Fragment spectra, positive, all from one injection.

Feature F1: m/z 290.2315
[83.050,13] (C5H7O+)
[93.070,12] (C7H9+ (C8H23NO4 lost))
[95.051,9]
[99.046,24]
[107.086,9] (C8H11+ (C7H21NO4 lost))
[109.065,11] (C7H9O+ (C8H23NO3 lost))
[109.103,15]
[111.081,10] (C7H11O+ (C8H21NO3 lost))
[123.044,52] (C7H7O2+ (C8H25NO2 lost))
[123.082,9]
[125.096,10] (C8H13O+ (C7H19NO3 lost))
[127.075,83] (C7H11O2+ (C8H21NO2 lost))
[133.101,15] (C10H13+ (C5H19NO4 lost))
[135.081,8] (C9H11O+ (C6H21NO3 lost))
[139.039,100]
[147.044,17]
[151.112,10] (C10H15O+ (C5H17NO3 lost))
[153.093,24]
[154.123,28] (C9H16NO+ (C6H16O3 lost))
[155.126,16]
[156.102,11] (C8H14NO2+ (C7H18O2 lost))
[165.055,20]
[173.133,8] (C13H17+ (C2H15NO4 lost))
[191.146,10]
[207.065,10]
[209.153,38] (C13H21O2+ (C2H11NO2 lost))
[237.112,9]
[290.233,14] (C15H32NO4+ precursor)
Interpretation: Best ion formula, uncertain: C15H32NO4+. A better scan would help confirm this. (p = 0.74). Observed at 132 s.

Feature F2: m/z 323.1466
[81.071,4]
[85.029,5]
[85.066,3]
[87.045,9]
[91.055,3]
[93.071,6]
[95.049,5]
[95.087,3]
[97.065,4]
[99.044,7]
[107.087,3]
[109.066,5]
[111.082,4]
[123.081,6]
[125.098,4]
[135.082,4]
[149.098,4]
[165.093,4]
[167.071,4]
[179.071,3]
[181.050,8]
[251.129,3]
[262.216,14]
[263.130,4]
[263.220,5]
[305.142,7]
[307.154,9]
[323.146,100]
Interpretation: Composition C15H24NaO6+; not identified further. A better scan would help confirm this. Observed at 133 s.

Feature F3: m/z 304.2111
[83.050,15]
[95.051,19]
[97.066,13]
[99.044,55] (C5H7O2+)
[101.061,39]
[107.087,14]
[109.065,22] (C7H9O+ (C8H21NO4 lost))
[111.082,13]
[118.050,20]
[119.086,16] (C9H11+ (C6H19NO5 lost))
[123.044,26] (C7H7O2+ (C8H23NO3 lost))
[123.082,22]
[125.096,22] (C8H13O+ (C7H17NO4 lost))
[135.080,16] (C9H11O+ (C6H19NO4 lost))
[137.060,38] (C8H9O2+ (C7H21NO3 lost))
[139.039,32] (C7H7O3+ (C8H23NO2 lost))
[141.091,15] (C8H13O2+ (C7H17NO3 lost))
[143.107,43] (C8H15O2+ (C7H15NO3 lost))
[149.096,45] (C10H13O+ (C5H17NO4 lost))
[151.039,22] (C8H7O3+ (C7H23NO2 lost))
[153.093,19]
[183.104,14]
[205.122,20] (C13H17O2+ (C2H13NO3 lost))
[207.138,100] (C13H19O2+ (C2H11NO3 lost))
[223.133,42] (C13H19O3+ (C2H11NO2 lost))
[225.148,77] (C13H21O3+ (C2H9NO2 lost))
[241.143,44] (C13H21O4+ (C2H9NO lost))
[243.159,46] (C13H23O4+ (C2H7NO lost))
Interpretation: Best ion formula, uncertain: C15H30NO5+. A better scan would help confirm this. (p = 0.73). Observed at 127 s.

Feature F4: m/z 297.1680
[81.071,6] (C6H9+)
[85.065,5] (C5H9O+)
[93.071,7]
[95.050,11] (C6H7O+)
[95.086,5] (C7H11+)
[97.065,6] (C6H9O+)
[99.044,12] (C5H7O2+ (C9H19NaO3 lost))
[105.071,6]
[107.049,9] (C7H7O+ (C7H19NaO4 lost))
[107.086,7] (C8H11+ (C6H15NaO5 lost))
[109.065,7] (C7H9O+ (C7H17NaO4 lost))
[111.081,6] (C7H11O+ (C7H15NaO4 lost))
[121.066,5]
[123.081,7] (C8H11O+ (C6H15NaO4 lost))
[125.060,4] (C7H9O2+ (C7H17NaO3 lost))
[125.096,5] (C8H13O+ (C6H13NaO4 lost))
[127.112,5] (C8H15O+ (C6H11NaO4 lost))
[133.102,4] (C10H13+ (C4H13NaO5 lost))
[135.082,4]
[149.060,8] (C9H9O2+ (C5H17NaO3 lost))
[149.096,5] (C10H13O+ (C4H13NaO4 lost))
[153.091,5] (C9H13O2+ (C5H13NaO3 lost))
[165.093,4]
[175.112,4] (C12H15O+ (C2H11NaO4 lost))
[181.049,18]
[203.073,6]
[203.107,5]
[297.167,100] (C14H26NaO5+ precursor)
Interpretation: Best ion formula, uncertain: C14H26NaO5+. (p = 0.68). Observed at 132 s.

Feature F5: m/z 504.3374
[87.045,7] (C4H7O2+)
[89.060,100] (C4H9O2+)
[90.063,5]
[107.071,2]
[131.070,4]
[133.086,86] (C6H13O3+)
[134.089,8]
[175.097,2]
[177.112,29] (C8H17O4+)
[178.115,3]
[181.049,2]
[211.096,2]
[221.138,5] (C10H21O5+)
[229.075,4]
[230.077,2]
[239.149,2]
[247.084,2]
[271.096,2]
[283.174,3]
[327.201,2]
[371.227,2]
[383.174,2]
[384.177,2]
[415.253,3]
[459.279,26] (C20H43O11+ (C2H7N lost))
[460.284,8]
[461.287,2]
[504.337,15] (C22H50NO11+ precursor)
Interpretation: Tentatively CCOCCOCCOCCOCCOCCOCCOCCOCCOCCOCCO (C22H46O11, [M+NH4]+). Likely class: Organooxygen compounds. (p = 0.63). Observed at 136 s.
Chance of each structure for C22H46O11 [M+NH4]+: CCOCCOCCOCCOCCOCCOCCOCCOCCOCCOCCO, p=0.63; OCCOCCOCCOCCOCCCCOCCOCCOCCOCCOCCO, p=0.03; none of these, p=0.34

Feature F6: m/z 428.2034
[86.097,16] (C5H12N+)
[87.045,2]
[97.102,2]
[104.107,86] (C5H14NO+)
[105.111,5]
[107.086,1]
[109.065,1]
[109.102,2]
[119.086,1]
[125.000,6] (C2H6O4P+)
[125.096,2]
[137.096,2]
[154.123,14] (C9H16NO+)
[172.133,19] (C9H18NO2+)
[173.136,1]
[181.049,2]
[184.073,100] (C5H15NO4P+)
[185.077,7]
[189.112,2]
[197.129,3]
[215.139,7]
[227.127,1]
[245.137,2]
[258.110,1]
[369.238,2]
[410.193,8] (C17H33NO8P+ (H2O lost))
[411.197,2]
[428.203,23] (C17H35NO9P+ precursor)
Interpretation: Likely the lipid LPC 9:1;O2 (C17H34NO9P, [M+H]+). (p = 0.75). Observed at 137 s.

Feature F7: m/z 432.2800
[85.029,1]
[87.045,6] (C4H7O2+)
[89.060,100] (C4H9O2+)
[90.063,6]
[107.070,1]
[131.070,2]
[133.086,70] (C6H13O3+)
[134.089,5]
[175.096,1]
[177.112,21] (C8H17O4+)
[178.116,2]
[221.138,4]
[283.175,2]
[303.086,1]
[327.201,2]
[371.227,2]
[415.253,19] (C18H39O10+ (NH3 lost))
[416.257,5]
Interpretation: Likely Nonaethylene glycol, OCCOCCOCCOCCOCCOCCOCCOCCOCCO (C18H38O10, [M+NH4]+). Likely class: Organooxygen compounds. (p = 0.88). Observed at 129 s.
Chance of each structure for C18H38O10 [M+NH4]+: Nonaethylene glycol, OCCOCCOCCOCCOCCOCCOCCOCCOCCO, p=0.88; none of these, p=0.12

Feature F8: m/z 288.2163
[76.040,34] (C2H6NO2+)
[81.071,26] (C6H9+)
[93.070,24] (C7H9+ (C8H21NO4 lost))
[95.086,37] (C7H11+ (C8H19NO4 lost))
[99.044,62] (C5H7O2+ (C10H23NO2 lost))
[107.086,24] (C8H11+ (C7H19NO4 lost))
[109.066,25]
[121.066,37]
[127.075,47] (C7H11O2+ (C8H19NO2 lost))
[133.103,24]
[135.044,25] (C8H7O2+ (C7H23NO2 lost))
[135.080,24] (C9H11O+ (C6H19NO3 lost))
[149.096,24] (C10H13O+ (C5H17NO3 lost))
[151.039,30]
[153.093,23]
[161.132,43] (C12H17+ (C3H13NO4 lost))
[167.070,31]
[179.143,30] (C12H19O+ (C3H11NO3 lost))
[189.128,30] (C13H17O+ (C2H13NO3 lost))
[195.101,35]
[207.138,100] (C13H19O2+ (C2H11NO2 lost))
[209.153,44] (C13H21O2+ (C2H9NO2 lost))
[217.122,44]
[225.152,37]
[230.085,27]
[235.132,33]
[237.112,27]
[254.175,27] (C14H24NO3+ (CH6O lost))
Interpretation: Composition C15H30NO4+; not identified further. A better scan would help confirm this. (p = 0.97). Observed at 139 s.

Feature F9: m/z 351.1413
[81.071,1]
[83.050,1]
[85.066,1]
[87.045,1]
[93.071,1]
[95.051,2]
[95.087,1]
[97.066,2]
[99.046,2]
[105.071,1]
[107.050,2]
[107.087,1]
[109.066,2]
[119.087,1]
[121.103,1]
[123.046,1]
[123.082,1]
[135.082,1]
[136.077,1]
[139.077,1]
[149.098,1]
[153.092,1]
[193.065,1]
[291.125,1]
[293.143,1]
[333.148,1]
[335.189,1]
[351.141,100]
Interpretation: Best ion formula, uncertain: C16H24NaO7+. A better scan would help confirm this. Observed at 131 s.

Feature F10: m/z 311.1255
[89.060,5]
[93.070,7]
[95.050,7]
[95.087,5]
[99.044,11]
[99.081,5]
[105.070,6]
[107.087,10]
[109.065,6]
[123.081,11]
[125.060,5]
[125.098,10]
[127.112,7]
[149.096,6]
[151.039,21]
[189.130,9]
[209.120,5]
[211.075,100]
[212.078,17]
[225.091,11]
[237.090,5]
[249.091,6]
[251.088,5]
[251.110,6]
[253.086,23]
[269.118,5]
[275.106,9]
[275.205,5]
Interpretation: Small ions: 149.096 C10H13O+, 127.112 C8H15O+, 123.081 C8H11O+, 109.065 C7H9O+, 105.070 C8H9+, 99.044 C5H7O2+, 95.050 C6H7O+, 93.070 C7H9+. Observed at 131 s.

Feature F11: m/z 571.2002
[81.034,1]
[85.029,2]
[111.044,2]
[140.047,2]
[155.070,3]
[161.060,1]
[167.070,6] (C9H11O3+)
[171.067,1]
[173.062,2]
[175.075,1]
[181.049,100] (C9H9O4+)
[181.088,3]
[182.053,11]
[182.094,1]
[189.091,2]
[193.086,2]
[199.060,4]
[205.086,3]
[207.101,2]
[209.084,1]
[219.101,13] (C13H15O3+)
[220.105,3]
[221.084,1]
[223.099,1]
[239.095,3]
[319.117,3]
[325.092,3]
[343.102,3]
Interpretation: Ion C26H35O14+, likely [M+H]+ of C26H34O14; structure open. (p = 0.88). Observed at 139 s.

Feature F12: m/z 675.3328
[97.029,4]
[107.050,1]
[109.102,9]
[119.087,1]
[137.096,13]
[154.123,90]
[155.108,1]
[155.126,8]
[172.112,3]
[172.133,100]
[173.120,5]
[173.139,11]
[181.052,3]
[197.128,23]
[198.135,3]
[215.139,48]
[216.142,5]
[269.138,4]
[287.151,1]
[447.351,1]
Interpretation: Small ions: 154.123 C9H16NO+, 137.096 C9H13O+, 109.102 C8H13+. Observed at 135 s.

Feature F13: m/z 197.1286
[79.055,1]
[81.070,3]
[91.055,3]
[93.070,4]
[95.050,5] (C6H7O+ (C4H10N2O lost))
[95.086,5] (C7H11+ (C3H6N2O2 lost))
[107.086,2]
[109.065,2]
[109.101,25] (C8H13+ (C2H4N2O2 lost))
[110.105,3]
[111.081,2]
[111.117,1]
[119.086,5] (C9H11+ (CH6N2O2 lost))
[123.044,2]
[135.080,1]
[136.112,3]
[137.061,1]
[137.096,100] (C9H13O+ (CH4N2O lost))
[138.099,12]
[139.075,1]
[140.047,13]
[152.107,1]
[154.123,65] (C9H16NO+ (HNCO lost))
[155.070,3]
[155.126,8]
[163.075,1]
[180.102,4]
[197.128,16] (C10H17N2O2+ precursor)
Interpretation: Ion C10H17N2O2+, likely [M+H]+ of C10H16N2O2; structure open. (p = 0.80). Observed at 136 s.

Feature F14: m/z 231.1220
[79.055,5] (C6H7+ (C5H12O5 lost))
[83.086,92] (C6H11+ (C5H8O5 lost))
[84.089,7]
[93.070,9] (C7H9+ (C4H10O5 lost))
[95.050,3]
[95.086,11] (C7H11+ (C4H8O5 lost))
[107.086,4]
[111.081,54] (C7H11O+ (C4H8O4 lost))
[112.084,5]
[121.065,5] (C8H9O+ (C3H10O4 lost))
[121.101,9] (C9H13+ (C2H6O5 lost))
[129.091,13] (C7H13O2+ (C4H6O3 lost))
[131.086,4]
[139.075,10] (C8H11O2+ (C3H8O3 lost))
[149.096,5] (C10H13O+ (CH6O4 lost))
[153.018,5]
[157.086,32] (C8H13O3+ (C3H6O2 lost))
[166.159,8]
[167.106,5] (C10H15O2+ (CH2O2 + H2O lost))
[171.117,3]
[173.096,5]
[175.096,81] (C8H15O4+ (C3H4O lost))
[176.100,9]
[184.169,100]
[185.173,27]
[213.111,41] (C11H17O4+ (H2O lost))
[214.115,6]
[231.122,57] (C11H19O5+ precursor)
Interpretation: Ion C11H19O5+, likely [M+H]+ of C11H18O5; structure open. (p = 0.81). Observed at 138 s.
Chance of each structure for C11H18O5 [M+H]+: 8-(oxiran-2-ylmethoxy)-8-oxooctanoic acid, O=C(O)CCCCCCC(=O)OCC1CO1, p=0.23; none of these, p=0.77

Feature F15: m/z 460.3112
[87.045,5] (C4H7O2+)
[89.060,100] (C4H9O2+)
[90.063,5]
[107.071,2]
[111.044,1]
[131.070,2]
[133.086,91] (C6H13O3+)
[134.089,7]
[175.097,2]
[177.112,31] (C8H17O4+)
[178.115,4]
[181.049,2]
[193.085,2]
[195.123,1]
[217.123,1]
[221.138,6] (C10H21O5+)
[239.148,2]
[247.133,3]
[265.143,14]
[283.175,3]
[327.201,3]
[371.228,4] (C16H35O9+ (C4H11NO lost))
[415.254,39] (C18H39O10+ (C2H7N lost))
[416.257,11]
[417.262,2]
[447.348,2]
[460.311,16] (C20H46NO10+ precursor)
Interpretation: Tentatively PEG-10EO, CCOCCOCCOCCOCCOCCOCCOCCOCCOCCO (C20H42O10, [M+NH4]+). Likely class: Organooxygen compounds. (p = 0.55). Observed at 130 s.
Chance of each structure for C20H42O10 [M+NH4]+: PEG-10EO, CCOCCOCCOCCOCCOCCOCCOCCOCCOCCO, p=0.55; none of these, p=0.45

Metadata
Listed for the study as a whole: Homo sapiens, environmental samples
Acquired on: Orbitrap (Q-Exactive)
Preparation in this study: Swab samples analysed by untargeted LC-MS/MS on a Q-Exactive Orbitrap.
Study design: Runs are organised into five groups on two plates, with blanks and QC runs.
Sample: material: swab
